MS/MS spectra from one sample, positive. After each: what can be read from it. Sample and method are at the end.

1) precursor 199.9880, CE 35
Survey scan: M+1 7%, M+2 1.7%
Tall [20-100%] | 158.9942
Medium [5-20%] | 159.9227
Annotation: Likely inorganic or metal-containing ion. This scan alone may not settle the call. Eluted at 150 s.

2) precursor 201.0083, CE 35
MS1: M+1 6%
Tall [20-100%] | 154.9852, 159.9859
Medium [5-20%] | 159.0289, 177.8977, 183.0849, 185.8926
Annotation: Likely inorganic or metal-containing ion. Eluted at 138 s.

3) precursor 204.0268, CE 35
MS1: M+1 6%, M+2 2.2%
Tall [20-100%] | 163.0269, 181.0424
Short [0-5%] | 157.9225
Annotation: Likely inorganic or metal-containing ion. This scan alone may not settle the call. Eluted at 151 s.

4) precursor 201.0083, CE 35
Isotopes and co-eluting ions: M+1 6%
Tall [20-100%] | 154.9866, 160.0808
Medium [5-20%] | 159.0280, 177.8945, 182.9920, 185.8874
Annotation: Likely inorganic or metal-containing ion. This scan alone may not settle the call. Eluted at 152 s.

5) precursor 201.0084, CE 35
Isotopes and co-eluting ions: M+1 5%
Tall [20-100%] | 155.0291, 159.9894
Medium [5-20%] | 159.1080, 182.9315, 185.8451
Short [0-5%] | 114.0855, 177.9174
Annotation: Likely inorganic or metal-containing ion. This scan alone may not settle the call. Eluted at 140 s.

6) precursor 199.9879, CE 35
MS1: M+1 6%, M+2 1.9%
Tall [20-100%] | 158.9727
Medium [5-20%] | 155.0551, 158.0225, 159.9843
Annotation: Likely inorganic or metal-containing ion. This scan alone may not settle the call. Eluted at 152 s.

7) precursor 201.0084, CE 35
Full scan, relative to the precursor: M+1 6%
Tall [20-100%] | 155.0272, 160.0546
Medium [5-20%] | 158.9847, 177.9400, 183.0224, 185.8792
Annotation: Likely inorganic or metal-containing ion. This scan alone may not settle the call. Eluted at 148 s.

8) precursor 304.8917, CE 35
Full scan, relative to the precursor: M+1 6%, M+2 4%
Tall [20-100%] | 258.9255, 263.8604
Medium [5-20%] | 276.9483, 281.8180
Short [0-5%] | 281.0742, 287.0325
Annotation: Likely inorganic or metal-containing ion. This scan alone may not settle the call. Eluted at 156 s.

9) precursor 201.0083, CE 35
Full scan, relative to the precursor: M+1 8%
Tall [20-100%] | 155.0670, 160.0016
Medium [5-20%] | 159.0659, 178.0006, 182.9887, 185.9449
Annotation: Likely inorganic or metal-containing ion. This scan alone may not settle the call. Eluted at 155 s.

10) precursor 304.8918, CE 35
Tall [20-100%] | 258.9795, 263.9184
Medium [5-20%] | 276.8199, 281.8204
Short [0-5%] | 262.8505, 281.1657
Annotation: Likely inorganic or metal-containing ion. Eluted at 153 s.

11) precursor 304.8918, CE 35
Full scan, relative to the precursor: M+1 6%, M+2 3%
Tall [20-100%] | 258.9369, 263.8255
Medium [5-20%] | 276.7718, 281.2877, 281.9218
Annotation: Likely inorganic or metal-containing ion. Eluted at 143 s.

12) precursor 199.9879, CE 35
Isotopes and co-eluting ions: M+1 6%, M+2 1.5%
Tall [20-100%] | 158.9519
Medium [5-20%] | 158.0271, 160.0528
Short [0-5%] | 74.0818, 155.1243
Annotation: Likely inorganic or metal-containing ion. This scan alone may not settle the call. Eluted at 155 s.

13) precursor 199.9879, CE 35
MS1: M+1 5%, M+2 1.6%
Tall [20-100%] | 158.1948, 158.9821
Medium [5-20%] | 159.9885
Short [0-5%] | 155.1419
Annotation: Likely inorganic or metal-containing ion. Eluted at 145 s.

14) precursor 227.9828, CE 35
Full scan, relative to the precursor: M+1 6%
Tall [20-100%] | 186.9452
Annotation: Likely inorganic or metal-containing ion. Eluted at 141 s.

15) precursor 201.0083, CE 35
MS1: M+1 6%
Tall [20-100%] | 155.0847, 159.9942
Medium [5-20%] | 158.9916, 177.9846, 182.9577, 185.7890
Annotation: Likely inorganic or metal-containing ion. This scan alone may not settle the call. Eluted at 150 s.

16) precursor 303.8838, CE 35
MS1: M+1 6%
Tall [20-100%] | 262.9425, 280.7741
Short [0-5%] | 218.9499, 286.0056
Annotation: Likely inorganic or metal-containing ion. Eluted at 144 s.

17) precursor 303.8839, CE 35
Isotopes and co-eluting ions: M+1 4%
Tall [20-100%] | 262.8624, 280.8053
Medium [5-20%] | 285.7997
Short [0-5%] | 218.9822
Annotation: Likely inorganic or metal-containing ion. Eluted at 141 s.

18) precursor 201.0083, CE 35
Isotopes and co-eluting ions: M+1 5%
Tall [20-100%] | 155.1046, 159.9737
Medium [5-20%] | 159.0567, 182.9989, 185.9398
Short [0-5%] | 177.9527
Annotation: Likely inorganic or metal-containing ion. This scan alone may not settle the call. Eluted at 143 s.

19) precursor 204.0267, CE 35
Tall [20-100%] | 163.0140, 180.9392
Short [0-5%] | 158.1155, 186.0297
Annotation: Likely inorganic or metal-containing ion. This scan alone may not settle the call. Eluted at 154 s.

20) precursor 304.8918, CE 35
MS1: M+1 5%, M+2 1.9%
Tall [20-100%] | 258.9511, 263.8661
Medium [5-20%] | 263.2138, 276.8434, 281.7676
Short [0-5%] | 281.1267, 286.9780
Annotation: Likely inorganic or metal-containing ion. Eluted at 139 s.

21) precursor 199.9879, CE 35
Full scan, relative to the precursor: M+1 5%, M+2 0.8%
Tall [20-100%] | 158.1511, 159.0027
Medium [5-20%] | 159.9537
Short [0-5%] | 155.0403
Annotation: Likely inorganic or metal-containing ion. This scan alone may not settle the call. Eluted at 147 s.

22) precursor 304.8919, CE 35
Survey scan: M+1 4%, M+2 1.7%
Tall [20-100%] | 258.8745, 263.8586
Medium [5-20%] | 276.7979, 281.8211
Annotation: Likely inorganic or metal-containing ion. Eluted at 141 s.

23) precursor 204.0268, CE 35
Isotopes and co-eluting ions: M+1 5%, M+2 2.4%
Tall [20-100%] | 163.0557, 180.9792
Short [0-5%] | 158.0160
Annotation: Likely inorganic or metal-containing ion. This scan alone may not settle the call. Eluted at 156 s.

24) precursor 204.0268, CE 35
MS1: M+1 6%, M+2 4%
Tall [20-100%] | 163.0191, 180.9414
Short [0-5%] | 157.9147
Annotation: Likely inorganic or metal-containing ion. This scan alone may not settle the call. Eluted at 146 s.

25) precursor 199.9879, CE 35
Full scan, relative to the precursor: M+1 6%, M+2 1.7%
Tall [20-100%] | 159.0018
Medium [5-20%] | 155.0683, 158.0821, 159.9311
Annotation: Likely inorganic or metal-containing ion. This scan alone may not settle the call. Eluted at 140 s.

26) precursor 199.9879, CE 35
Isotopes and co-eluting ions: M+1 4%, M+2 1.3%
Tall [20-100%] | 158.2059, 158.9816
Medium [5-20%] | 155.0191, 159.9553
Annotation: Likely inorganic or metal-containing ion. This scan alone may not settle the call. Eluted at 142 s.

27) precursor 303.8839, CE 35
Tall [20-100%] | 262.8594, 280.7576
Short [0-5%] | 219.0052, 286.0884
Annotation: Likely inorganic or metal-containing ion. Eluted at 149 s.

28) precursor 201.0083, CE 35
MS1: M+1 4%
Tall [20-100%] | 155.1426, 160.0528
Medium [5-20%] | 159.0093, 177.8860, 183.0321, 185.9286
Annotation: Likely inorganic or metal-containing ion. This scan alone may not settle the call. Eluted at 145 s.

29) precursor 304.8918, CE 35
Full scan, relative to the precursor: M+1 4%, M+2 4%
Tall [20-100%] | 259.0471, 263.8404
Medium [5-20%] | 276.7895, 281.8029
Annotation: Likely inorganic or metal-containing ion. Eluted at 151 s.

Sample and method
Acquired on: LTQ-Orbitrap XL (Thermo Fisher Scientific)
Sample metadata: blank injection
Study: Physcomitrella patens metabolite analysis using stable isotopes
